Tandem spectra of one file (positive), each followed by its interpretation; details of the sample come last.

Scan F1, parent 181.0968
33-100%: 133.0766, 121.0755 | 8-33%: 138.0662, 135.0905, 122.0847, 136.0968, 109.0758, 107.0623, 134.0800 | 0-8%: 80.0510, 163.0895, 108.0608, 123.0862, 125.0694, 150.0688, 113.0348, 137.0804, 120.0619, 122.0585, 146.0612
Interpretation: Tentative composition C9H13N2O2+. Another ion of the same compound would help confirm this. Observed at 68 s.
Peaks: m/z 109.0758 C6H9N2+ (C3H4O2 lost); m/z 113.0348 C4H5N2O2+ (C5H8 lost); m/z 121.0755 C7H9N2+ (C2H4O2 lost); m/z 122.0847 C7H10N2+•; m/z 133.0766 C8H9N2+ (CH4O2 lost); m/z 146.0612 C9H8NO+ (H2O + NH3 lost)

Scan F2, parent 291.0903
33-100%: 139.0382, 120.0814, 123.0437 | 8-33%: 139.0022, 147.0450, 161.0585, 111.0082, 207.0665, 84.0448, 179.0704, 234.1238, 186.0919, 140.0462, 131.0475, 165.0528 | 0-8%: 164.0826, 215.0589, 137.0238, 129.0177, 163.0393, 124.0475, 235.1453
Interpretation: Fragments with one fitting formula: 120.0814 C8H10N+, 111.0082 C5H3O3+, 84.0448 C4H6NO+. Observed at 99 s.

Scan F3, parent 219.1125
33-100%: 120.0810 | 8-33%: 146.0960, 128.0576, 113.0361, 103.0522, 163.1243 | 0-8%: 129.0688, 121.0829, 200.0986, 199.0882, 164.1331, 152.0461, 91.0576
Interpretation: Tentative composition C12H15N2O2+. The call may need more than this one scan. Observed at 173 s.
Ranked candidates for C12H14N2O2 [M+H]+: 14% Cyclo(L-Phe-Ala), CC1NC(=O)C(Cc2ccccc2)NC1=O; 86% none of these
Peaks: m/z 120.0810 C8H10N+ (C4H5NO2 lost); m/z 146.0960 C10H12N+ (C2H3NO2 lost)

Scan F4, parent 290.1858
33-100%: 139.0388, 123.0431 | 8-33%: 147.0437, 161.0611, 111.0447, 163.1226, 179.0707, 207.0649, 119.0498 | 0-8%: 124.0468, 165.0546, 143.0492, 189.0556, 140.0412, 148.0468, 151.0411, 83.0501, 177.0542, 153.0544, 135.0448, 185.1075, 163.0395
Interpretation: Fragments with one fitting formula: 163.1226 C10H15N2+, 111.0447 C6H7O2+. Observed at 179 s.

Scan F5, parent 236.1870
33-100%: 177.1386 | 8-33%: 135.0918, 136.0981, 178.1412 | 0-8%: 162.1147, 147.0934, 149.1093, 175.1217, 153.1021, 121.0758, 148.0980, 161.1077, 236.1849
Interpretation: Tentative composition C12H22N5+. The call may need more than this one scan. Observed at 194 s.
Peaks: m/z 135.0918 C8H11N2+; m/z 177.1386 C11H17N2+ (CH5N3 lost); m/z 236.1849 C12H22N5+ precursor

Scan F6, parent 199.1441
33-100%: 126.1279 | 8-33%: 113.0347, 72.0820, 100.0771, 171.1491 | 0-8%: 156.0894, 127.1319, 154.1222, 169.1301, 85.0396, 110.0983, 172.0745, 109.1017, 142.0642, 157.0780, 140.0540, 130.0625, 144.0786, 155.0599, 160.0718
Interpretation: Tentative composition C10H19N2O2+. The call may need more than this one scan. Observed at 197 s.
Ranked candidates for C10H18N2O2 [M+H]+: 37% 3,6-Diisopropylpiperazine-2,5-dione, CC(C)C1NC(=O)C(C(C)C)NC1=O; 63% none of these
Peaks: m/z 85.0396 C3H5N2O+; m/z 109.1017 C8H13+ (C2H6N2O2 lost); m/z 113.0347 C4H5N2O2+ (C6H14 lost); m/z 126.1279 C8H16N+ (C2H3NO2 lost); m/z 154.1222 C9H16NO+ (CH3NO lost); m/z 171.1491 C9H19N2O+ (CO lost)

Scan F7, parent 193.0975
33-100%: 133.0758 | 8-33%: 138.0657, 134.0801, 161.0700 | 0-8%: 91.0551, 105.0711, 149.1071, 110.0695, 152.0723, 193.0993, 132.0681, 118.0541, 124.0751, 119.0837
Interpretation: Candidate ion formulas, none certain: C10H13N2O2+ 0.42. Losses from the precursor: C2H4O2 to 133.0758. Fragments with one fitting formula: 133.0758 C8H9N2+. Observed at 203 s.

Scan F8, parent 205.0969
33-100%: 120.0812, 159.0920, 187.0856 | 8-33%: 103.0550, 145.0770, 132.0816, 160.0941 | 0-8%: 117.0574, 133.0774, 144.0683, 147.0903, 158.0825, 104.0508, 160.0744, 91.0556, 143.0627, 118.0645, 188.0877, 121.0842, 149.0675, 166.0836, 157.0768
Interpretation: Ion C11H13N2O2+, likely [M+H]+ of C11H12N2O2; structure open. Observed at 203 s.
Peaks: m/z 103.0550 C8H7+; m/z 120.0812 C8H10N+ (C3H3NO2 lost); m/z 132.0816 C9H10N+ (C2H3NO2 lost); m/z 145.0770 C9H9N2+ (C2H4O2 lost); m/z 159.0920 C10H11N2+ (CH2O2 lost)

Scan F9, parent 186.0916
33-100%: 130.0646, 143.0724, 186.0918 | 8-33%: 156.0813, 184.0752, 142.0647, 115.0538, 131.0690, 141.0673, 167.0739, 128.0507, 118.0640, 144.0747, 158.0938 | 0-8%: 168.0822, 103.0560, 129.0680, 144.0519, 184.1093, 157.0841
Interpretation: Ion C12H12NO+, likely [M+H]+ of C12H11NO; structure open. Observed at 217 s.
Peaks: m/z 115.0538 C9H7+ (C3H5NO lost); m/z 130.0646 C9H8N+ (C3H4O lost); m/z 142.0647 C10H8N+ (C2H4O lost); m/z 143.0724 C10H9N+•; m/z 156.0813 C11H10N+ (CH2O lost); m/z 186.0918 C12H12NO+ precursor

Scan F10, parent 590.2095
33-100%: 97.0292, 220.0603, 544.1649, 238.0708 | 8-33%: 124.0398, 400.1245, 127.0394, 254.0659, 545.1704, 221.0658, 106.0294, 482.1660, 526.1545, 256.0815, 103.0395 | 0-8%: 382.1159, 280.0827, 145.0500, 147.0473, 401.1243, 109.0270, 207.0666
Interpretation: Fragments with one fitting formula: 145.0500 C6H9O4+, 127.0394 C6H7O3+, 124.0398 C6H6NO2+, 103.0395 C4H7O3+. Observed at 224 s.

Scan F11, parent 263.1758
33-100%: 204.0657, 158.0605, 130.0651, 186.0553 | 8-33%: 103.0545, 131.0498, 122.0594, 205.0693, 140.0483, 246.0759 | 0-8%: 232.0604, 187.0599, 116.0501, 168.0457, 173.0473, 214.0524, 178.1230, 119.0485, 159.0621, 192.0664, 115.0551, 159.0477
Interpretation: Tentative composition C15H23N2O2+. Much of the strong signal is not assigned to this ion. Observed at 231 s.

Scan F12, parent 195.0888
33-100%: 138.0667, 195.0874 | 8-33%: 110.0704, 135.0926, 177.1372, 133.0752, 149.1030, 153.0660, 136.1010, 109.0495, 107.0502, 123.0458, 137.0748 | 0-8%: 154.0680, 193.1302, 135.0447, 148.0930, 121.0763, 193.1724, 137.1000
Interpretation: Fragments with one fitting formula: 153.0660 C7H9N2O2+, 138.0667 C6H8N3O+, 121.0763 C7H9N2+. Observed at 236 s.

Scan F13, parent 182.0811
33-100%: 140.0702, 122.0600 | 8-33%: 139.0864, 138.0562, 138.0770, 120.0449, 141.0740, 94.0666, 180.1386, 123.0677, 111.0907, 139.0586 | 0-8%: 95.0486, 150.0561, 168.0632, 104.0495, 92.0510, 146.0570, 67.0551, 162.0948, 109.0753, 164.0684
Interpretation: Ion C9H12NO3+, likely [M+H]+ of C9H11NO3; structure open. Observed at 238 s.
Peaks: m/z 95.0486 C6H7O+ (C3H5NO2 lost); m/z 104.0495 C7H6N+ (C2H6O3 lost); m/z 120.0449 C7H6NO+ (C2H6O2 lost); m/z 122.0600 C7H8NO+ (C2H4O2 lost); m/z 140.0702 C7H10NO2+ (C2H2O lost); m/z 150.0561 C8H8NO2+ (CH4O lost)

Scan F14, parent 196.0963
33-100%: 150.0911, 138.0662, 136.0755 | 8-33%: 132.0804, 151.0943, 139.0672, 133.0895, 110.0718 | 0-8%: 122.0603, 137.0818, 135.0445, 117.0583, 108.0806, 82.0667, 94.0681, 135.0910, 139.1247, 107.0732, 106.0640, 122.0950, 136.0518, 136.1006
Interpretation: Losses from the precursor: CH2O2 to 150.0911, C2H4O2 to 136.0755, CH2O2 + H2O to 132.0804. Fragments with one fitting formula: 138.0662 C6H8N3O+, 136.0755 C8H10NO+, 132.0804 C9H10N+, 122.0603 C7H8NO+, 108.0806 C7H10N+. Observed at 239 s.

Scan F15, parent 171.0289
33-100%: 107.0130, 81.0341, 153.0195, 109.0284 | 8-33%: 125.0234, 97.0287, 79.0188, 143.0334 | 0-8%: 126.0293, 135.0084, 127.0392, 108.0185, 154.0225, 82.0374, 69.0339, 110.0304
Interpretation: Likely Gallic acid, O=C(O)c1cc(O)c(O)c(O)c1 or a close isomer (C7H6O5, [M+H]+). Class: Benzene and substituted derivatives. Observed at 241 s.
Ranked candidates for C7H6O5 [M+H]+: 48% Gallic acid, O=C(O)c1cc(O)c(O)c(O)c1; 52% none of these
Peaks: m/z 79.0188 C5H3O+ (C2H4O4 lost); m/z 81.0341 C5H5O+ (C2H2O4 lost); m/z 97.0287 C5H5O2+ (C2H2O3 lost); m/z 109.0284 C6H5O2+ (CH2O3 lost); m/z 125.0234 C6H5O3+ (CH2O2 lost); m/z 127.0392 C6H7O3+ (CO2 lost); m/z 143.0334 C6H7O4+ (CO lost)

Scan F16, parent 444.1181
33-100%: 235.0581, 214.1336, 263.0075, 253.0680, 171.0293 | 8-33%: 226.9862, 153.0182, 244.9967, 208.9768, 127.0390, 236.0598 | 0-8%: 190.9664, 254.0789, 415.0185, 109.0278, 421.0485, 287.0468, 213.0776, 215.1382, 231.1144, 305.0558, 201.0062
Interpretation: Fragments with one fitting formula: 171.0293 C7H7O5+, 127.0390 C6H7O3+. Observed at 242 s.

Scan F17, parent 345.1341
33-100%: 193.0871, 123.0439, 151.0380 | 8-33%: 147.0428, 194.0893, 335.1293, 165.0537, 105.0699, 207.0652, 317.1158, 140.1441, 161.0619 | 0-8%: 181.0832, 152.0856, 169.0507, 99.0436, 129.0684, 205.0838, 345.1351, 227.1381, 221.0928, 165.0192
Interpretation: Tentative composition C19H21O6+. A better scan would help confirm this. Observed at 259 s.
Peaks: m/z 99.0436 C5H7O2+; m/z 105.0699 C8H9+; m/z 123.0439 C7H7O2+; m/z 165.0192 C8H5O4+; m/z 169.0507 C8H9O4+; m/z 193.0871 C11H13O3+; m/z 207.0652 C11H11O4+; m/z 345.1351 C19H21O6+ precursor

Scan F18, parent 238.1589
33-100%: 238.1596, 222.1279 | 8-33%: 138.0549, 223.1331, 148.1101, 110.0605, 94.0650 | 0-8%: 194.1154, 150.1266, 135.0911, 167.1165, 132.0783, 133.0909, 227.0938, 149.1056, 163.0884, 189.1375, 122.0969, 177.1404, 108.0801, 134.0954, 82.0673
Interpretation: Fragments with one fitting formula: 122.0969 C8H12N+, 94.0650 C6H8N+. Observed at 260 s.

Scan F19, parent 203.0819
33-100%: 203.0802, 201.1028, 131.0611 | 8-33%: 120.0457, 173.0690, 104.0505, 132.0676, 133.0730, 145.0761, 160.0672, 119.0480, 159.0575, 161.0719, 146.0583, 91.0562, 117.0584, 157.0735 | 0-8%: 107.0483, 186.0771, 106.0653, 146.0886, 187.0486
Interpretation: Losses from the precursor: C2H2O to 161.0719. Fragments with one fitting formula: 145.0761 C9H9N2+, 131.0611 C8H7N2+, 106.0653 C7H8N+. Observed at 267 s.

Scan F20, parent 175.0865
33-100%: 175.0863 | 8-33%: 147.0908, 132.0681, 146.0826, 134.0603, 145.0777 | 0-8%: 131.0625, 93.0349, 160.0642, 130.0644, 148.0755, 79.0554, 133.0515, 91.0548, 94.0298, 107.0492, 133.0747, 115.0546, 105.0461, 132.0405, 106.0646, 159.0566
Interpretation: Tentative composition C10H11N2O+. The call may need more than this one scan. Observed at 277 s.

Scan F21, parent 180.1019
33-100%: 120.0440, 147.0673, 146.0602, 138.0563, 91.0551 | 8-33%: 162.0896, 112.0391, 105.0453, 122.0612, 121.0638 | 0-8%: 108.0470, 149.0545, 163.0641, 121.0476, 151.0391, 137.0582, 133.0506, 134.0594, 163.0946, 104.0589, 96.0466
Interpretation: Tentative composition C10H14NO2+. Another ion of the same compound would help confirm this. Observed at 282 s.
Peaks: m/z 91.0551 C7H7+ (C3H7NO2 lost)

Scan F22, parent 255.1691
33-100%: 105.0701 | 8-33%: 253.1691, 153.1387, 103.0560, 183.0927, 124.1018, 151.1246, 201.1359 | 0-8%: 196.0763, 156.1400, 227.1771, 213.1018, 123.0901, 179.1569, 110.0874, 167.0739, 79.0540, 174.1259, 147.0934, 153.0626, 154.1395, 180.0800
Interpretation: Fragments with one fitting formula: 153.1387 C9H17N2+, 105.0701 C8H9+, 79.0540 C6H7+. Observed at 283 s.

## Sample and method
Source given for the study: food metagenome
MS platform: maXis
Material: food and beverage
Method: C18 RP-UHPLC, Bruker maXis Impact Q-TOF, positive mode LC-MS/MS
Extract: ethanol
Data set: Global Foodomics dataset 3500
Tags: food
MassIVE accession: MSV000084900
